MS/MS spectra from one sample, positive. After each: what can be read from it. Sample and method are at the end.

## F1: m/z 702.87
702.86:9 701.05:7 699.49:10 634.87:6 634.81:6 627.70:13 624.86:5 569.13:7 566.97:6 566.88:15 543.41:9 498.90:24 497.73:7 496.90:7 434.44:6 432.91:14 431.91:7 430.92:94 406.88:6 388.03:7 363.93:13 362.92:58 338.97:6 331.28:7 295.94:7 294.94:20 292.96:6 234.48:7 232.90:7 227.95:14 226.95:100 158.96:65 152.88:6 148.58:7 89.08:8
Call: Reads as salt cluster ion (C10H6O16F6Na9+). A better scan would help confirm this. Elutes at 10.8 min.

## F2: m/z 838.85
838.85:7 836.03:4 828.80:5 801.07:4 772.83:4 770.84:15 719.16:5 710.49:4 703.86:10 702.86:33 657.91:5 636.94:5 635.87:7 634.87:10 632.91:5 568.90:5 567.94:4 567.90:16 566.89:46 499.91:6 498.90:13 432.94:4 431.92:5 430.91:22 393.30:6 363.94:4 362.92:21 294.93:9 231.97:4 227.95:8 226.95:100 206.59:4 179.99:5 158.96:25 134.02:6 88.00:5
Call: Reads as salt cluster ion (C12H8O20F6Na11+). A better scan would help confirm this. Elutes at 11.8 min.

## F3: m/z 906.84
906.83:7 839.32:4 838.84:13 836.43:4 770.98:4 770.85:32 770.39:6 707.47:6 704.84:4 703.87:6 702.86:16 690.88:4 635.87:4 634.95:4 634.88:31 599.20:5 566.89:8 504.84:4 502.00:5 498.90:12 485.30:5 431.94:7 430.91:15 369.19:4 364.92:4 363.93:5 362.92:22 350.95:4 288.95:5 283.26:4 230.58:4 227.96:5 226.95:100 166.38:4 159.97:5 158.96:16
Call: Reads as salt cluster ion (C13H13O26Na14+). A better scan would help confirm this. Elutes at 11.6 min.

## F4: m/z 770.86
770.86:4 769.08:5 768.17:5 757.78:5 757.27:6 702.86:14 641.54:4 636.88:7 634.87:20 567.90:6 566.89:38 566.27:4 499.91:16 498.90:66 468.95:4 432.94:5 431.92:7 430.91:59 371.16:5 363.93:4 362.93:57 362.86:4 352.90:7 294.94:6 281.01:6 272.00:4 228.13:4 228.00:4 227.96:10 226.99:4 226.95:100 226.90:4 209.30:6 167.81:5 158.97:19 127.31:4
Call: Reads as salt cluster ion (C11H7O18F6Na10+). A better scan would help confirm this. Elutes at 11.9 min.

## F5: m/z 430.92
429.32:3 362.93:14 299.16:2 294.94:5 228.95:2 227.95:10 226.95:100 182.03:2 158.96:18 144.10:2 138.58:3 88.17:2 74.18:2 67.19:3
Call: Reads as inorganic or metal-containing ion. A better scan would help confirm this. Elutes at 11.9 min.

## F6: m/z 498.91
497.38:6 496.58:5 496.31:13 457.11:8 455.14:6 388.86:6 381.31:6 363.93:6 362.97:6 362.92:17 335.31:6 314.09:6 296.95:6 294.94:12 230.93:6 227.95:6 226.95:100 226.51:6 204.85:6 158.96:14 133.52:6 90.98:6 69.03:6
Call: Reads as inorganic or metal-containing ion. A better scan would help confirm this. Elutes at 11.2 min.

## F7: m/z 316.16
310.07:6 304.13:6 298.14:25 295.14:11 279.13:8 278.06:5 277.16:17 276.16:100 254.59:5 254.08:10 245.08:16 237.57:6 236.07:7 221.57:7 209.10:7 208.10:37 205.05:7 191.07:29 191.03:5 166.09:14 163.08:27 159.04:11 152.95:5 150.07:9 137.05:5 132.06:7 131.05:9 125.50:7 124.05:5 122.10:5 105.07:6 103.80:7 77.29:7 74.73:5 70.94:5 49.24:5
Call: Ion formula probably C18H22NO4+. The call may need more than this one scan. Elutes at 3.4 min.

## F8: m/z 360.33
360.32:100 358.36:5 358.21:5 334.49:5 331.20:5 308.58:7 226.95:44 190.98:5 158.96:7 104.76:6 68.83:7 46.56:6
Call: Composition C22H43NNaO+; not identified further. This ion alone may not settle the call. Elutes at 10.5 min.

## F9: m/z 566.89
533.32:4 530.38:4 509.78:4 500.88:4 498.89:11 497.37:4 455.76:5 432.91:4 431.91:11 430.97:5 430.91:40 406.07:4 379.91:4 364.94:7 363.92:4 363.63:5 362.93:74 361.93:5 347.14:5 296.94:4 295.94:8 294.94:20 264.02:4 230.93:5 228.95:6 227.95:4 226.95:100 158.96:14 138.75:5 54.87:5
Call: Reads as inorganic or metal-containing ion. A better scan would help confirm this. Elutes at 11.8 min.

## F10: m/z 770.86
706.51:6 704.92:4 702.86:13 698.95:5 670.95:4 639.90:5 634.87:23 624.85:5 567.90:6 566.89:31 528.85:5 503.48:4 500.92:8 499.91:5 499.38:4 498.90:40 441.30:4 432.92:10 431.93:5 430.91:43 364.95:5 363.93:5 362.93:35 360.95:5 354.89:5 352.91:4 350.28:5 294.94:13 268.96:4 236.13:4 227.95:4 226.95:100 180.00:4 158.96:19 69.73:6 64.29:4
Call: Reads as salt cluster ion (C11H7O18F6Na10+). A better scan would help confirm this. Elutes at 11.4 min.

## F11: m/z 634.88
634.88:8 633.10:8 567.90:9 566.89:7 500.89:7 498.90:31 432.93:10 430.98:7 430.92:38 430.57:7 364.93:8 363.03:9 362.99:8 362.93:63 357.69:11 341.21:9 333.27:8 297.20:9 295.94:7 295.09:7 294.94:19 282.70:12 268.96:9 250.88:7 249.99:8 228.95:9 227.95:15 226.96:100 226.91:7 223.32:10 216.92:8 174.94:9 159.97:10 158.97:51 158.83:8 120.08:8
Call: Reads as inorganic or metal-containing ion. A better scan would help confirm this. Elutes at 11.4 min.

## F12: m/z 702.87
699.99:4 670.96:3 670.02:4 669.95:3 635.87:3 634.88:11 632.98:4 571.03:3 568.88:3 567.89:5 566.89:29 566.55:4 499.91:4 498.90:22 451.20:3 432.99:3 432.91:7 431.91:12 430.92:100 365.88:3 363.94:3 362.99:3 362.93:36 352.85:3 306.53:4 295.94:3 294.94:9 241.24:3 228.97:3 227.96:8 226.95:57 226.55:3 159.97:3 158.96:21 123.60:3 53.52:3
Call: Reads as salt cluster ion (C10H6O16F6Na9+). A better scan would help confirm this. Elutes at 11.9 min.

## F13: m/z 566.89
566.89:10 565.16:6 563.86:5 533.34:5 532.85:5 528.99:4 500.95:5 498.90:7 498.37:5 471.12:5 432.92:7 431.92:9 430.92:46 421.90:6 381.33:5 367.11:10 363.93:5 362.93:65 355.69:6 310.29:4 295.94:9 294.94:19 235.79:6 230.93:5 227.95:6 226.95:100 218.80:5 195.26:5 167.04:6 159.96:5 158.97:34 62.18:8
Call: Reads as inorganic or metal-containing ion. A better scan would help confirm this. Elutes at 10.8 min.

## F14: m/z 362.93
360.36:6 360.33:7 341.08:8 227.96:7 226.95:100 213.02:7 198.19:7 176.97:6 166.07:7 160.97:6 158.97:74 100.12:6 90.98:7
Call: Reads as inorganic or metal-containing ion. A better scan would help confirm this. Elutes at 11.4 min.

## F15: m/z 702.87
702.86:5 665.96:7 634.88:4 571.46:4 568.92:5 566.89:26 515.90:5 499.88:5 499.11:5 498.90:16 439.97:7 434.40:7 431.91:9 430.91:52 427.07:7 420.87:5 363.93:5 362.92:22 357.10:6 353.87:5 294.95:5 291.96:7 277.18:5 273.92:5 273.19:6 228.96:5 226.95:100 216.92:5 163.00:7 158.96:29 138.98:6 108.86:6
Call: Reads as salt cluster ion (C10H6O16F6Na9+). A better scan would help confirm this. Elutes at 11.3 min.

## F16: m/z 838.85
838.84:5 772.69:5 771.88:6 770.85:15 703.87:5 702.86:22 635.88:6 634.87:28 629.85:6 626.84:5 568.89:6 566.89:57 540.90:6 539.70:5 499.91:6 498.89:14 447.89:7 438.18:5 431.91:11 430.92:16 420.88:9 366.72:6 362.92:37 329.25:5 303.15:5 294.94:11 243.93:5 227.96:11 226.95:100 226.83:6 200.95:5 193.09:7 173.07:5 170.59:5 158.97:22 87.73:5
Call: Reads as salt cluster ion (C12H8O20F6Na11+). A better scan would help confirm this. Elutes at 11.3 min.

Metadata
Acquired on: maXis
Preparation in this study: Compounds in DMSO at 10 mM, pooled from plate wells, analysed by LC-MS/MS on a maXis qTOF.
Sample: extract: DMSO; material: pooled drug library compounds in DMSO; source collection: NIH clinical collection plate; run type: standard
Dataset: FDA(Selleckchemicals) NIHcollectionIandII
Accession: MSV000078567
